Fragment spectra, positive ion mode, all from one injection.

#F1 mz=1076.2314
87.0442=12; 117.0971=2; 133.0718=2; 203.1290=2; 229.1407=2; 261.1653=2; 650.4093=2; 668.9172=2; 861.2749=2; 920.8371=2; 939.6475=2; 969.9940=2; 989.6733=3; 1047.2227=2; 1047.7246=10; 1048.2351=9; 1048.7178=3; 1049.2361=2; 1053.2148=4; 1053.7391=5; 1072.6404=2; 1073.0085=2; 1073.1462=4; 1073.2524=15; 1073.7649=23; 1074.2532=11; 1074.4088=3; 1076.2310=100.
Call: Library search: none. No formula scored well. Precursor loses CO to 1048.2351. Low-mass fragments fit 87.0442 C4H7O2+. RT 10.7 min.

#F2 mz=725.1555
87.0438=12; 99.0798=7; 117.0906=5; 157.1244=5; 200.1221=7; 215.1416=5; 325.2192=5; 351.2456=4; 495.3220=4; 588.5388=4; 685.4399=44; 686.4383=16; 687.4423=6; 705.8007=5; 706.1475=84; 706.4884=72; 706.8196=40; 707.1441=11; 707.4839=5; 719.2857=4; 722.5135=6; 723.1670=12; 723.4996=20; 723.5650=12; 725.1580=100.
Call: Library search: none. No formula scored well. Precursor loses H2O to 707.1441. Low-mass fragments fit 117.0906 C6H13O2+, 99.0798 C6H11O+, 87.0438 C4H7O2+. RT 10.6 min.

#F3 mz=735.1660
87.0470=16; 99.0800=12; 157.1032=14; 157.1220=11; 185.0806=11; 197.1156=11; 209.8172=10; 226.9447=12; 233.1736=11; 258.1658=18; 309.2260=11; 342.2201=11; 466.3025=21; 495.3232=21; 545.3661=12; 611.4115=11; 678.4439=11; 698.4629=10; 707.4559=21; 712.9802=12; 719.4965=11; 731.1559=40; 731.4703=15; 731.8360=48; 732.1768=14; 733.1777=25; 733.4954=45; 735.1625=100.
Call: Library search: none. No formula scored well. Low-mass fragments fit 157.1220 C9H17O2+, 99.0800 C6H11O+. RT 11.0 min.

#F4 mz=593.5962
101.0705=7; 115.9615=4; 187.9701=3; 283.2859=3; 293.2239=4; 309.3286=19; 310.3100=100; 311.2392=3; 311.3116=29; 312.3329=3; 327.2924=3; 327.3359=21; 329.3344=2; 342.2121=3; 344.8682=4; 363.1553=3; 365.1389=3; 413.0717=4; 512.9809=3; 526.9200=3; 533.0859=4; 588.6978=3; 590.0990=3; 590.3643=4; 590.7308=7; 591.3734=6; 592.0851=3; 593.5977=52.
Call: Tentatively CCCCCCCCCCCCCCCCCC(=O)NCCNC(=O)CCCCCCCCCCCCCCCCC or a related isomer (C38H76N2O2, [M+H]+). A better scan would help confirm this. Confidence 0.62. RT 10.8 min.
Chance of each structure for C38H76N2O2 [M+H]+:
CCCCCCCCCCCCCCCCCC(=O)NCCNC(=O)CCCCCCCCCCCCCCCCC: 0.62
CC(C)CCCCCCCCCCCCCCC(=O)NCCNC(=O)CCCCCCCCCCCCCCC(C)C: 0.07
not listed: 0.31
Peak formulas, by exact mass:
101.0705: C4H9N2O+
310.3100: C20H40NO+
327.3359: C20H43N2O+
593.5977: C38H77N2O2+ precursor

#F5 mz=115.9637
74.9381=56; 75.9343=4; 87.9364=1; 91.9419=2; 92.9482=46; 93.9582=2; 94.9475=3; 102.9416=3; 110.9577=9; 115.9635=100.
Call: Reads as inorganic or metal-containing ion. Confidence 0.80. RT 11.1 min.

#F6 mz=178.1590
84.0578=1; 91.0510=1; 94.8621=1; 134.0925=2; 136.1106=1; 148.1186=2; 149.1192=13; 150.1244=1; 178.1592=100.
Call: C12H20N+; most likely C12H19N as [M+H]+. No structure assigned. A better scan would help confirm this. Confidence 0.90. RT 11.1 min.
Chance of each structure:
triethyl(phenyl)azanium, CC[N+](CC)(CC)c1ccccc1 as [M]+: 0.13
N-ethyl-2,3,4,6-tetramethylaniline, CCNc1c(C)cc(C)c(C)c1C as [M+H]+: 0.06
4-methyl-2,6-dipropylpyridine, CCCc1cc(C)cc(CCC)n1 as [M+H]+: 0.04
not listed: 0.77
Peak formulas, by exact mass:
149.1192: C10H15N+•
178.1592: C12H20N+ precursor

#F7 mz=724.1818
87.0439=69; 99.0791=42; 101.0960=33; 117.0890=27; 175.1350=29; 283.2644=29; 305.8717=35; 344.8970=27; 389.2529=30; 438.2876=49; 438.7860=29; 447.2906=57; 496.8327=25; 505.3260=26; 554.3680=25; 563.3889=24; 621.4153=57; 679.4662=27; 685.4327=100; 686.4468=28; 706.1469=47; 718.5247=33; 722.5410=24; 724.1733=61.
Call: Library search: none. No formula scored well. Low-mass fragments fit 101.0960 C6H13O+, 87.0439 C4H7O2+. RT 10.8 min.

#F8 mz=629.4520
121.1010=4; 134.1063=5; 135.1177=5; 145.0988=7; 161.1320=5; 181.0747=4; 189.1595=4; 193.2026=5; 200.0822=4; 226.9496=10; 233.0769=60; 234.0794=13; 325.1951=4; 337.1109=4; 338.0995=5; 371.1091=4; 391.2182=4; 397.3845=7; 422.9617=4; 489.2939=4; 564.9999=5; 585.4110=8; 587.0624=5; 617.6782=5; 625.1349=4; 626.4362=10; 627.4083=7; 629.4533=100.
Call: Ion formula probably C37H61N2O6+. A better scan would help confirm this. RT 10.8 min.

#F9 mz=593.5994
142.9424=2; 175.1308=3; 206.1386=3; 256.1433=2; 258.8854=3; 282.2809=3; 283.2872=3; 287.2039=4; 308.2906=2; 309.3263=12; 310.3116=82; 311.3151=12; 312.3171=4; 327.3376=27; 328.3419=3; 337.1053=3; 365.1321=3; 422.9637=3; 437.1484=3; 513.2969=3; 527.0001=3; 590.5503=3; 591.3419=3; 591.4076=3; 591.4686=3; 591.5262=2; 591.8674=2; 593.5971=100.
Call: Ion formula C38H77N2O2+; adduct and structure open. A better scan would help confirm this. RT 10.9 min.

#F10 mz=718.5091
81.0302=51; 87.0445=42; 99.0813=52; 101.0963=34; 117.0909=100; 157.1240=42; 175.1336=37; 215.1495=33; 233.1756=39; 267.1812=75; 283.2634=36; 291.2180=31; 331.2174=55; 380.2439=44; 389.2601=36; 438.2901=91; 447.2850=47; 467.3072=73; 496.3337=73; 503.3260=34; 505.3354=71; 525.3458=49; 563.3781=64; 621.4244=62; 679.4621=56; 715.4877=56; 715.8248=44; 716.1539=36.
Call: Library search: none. No formula scored well. Low-mass fragments fit 117.0909 C6H13O2+, 101.0963 C6H13O+. RT 10.8 min.

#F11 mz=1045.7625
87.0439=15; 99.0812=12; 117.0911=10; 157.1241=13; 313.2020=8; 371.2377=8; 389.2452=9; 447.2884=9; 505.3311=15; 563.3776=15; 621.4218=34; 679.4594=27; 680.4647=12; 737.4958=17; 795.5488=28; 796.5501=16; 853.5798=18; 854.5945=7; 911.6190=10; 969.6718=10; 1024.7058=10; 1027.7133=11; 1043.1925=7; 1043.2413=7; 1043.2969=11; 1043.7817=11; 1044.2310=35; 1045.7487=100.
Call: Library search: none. No formula scored well. Low-mass fragments fit 117.0911 C6H13O2+, 87.0439 C4H7O2+. RT 10.5 min.

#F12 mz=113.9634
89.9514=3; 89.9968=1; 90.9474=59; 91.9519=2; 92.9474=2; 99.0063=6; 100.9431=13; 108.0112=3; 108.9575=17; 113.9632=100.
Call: Reads as inorganic or metal-containing ion. Confidence 0.80. RT 11.1 min.

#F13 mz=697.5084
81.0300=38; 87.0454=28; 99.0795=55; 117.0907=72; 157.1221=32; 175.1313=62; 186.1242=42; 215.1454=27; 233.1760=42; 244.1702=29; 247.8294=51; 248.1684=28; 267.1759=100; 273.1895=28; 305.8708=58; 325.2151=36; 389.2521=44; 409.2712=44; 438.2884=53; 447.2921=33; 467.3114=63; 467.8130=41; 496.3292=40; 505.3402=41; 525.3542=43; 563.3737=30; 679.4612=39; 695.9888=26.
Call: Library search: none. No formula scored well. Low-mass fragments fit 157.1221 C9H17O2+, 117.0907 C6H13O2+. RT 10.6 min.

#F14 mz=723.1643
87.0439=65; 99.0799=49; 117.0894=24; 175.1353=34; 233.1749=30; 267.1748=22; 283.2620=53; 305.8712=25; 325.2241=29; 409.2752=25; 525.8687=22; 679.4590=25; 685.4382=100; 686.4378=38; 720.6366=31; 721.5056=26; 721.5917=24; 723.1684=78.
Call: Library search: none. No formula scored well. Low-mass fragments fit 99.0799 C6H11O+, 87.0439 C4H7O2+. RT 10.7 min.

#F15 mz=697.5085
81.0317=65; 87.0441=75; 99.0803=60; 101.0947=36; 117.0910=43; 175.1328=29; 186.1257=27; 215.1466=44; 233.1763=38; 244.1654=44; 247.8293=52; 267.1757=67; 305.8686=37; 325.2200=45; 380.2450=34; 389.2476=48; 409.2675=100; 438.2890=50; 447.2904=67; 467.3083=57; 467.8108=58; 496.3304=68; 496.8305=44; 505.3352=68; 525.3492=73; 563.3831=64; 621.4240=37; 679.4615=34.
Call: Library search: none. No formula scored well. Low-mass fragments fit 117.0910 C6H13O2+, 99.0803 C6H11O+, 87.0441 C4H7O2+. RT 10.6 min.

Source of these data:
Organism or sample type: Homo sapiens
MS platform: maXis
Material: feces
Title: Danone fermentation study
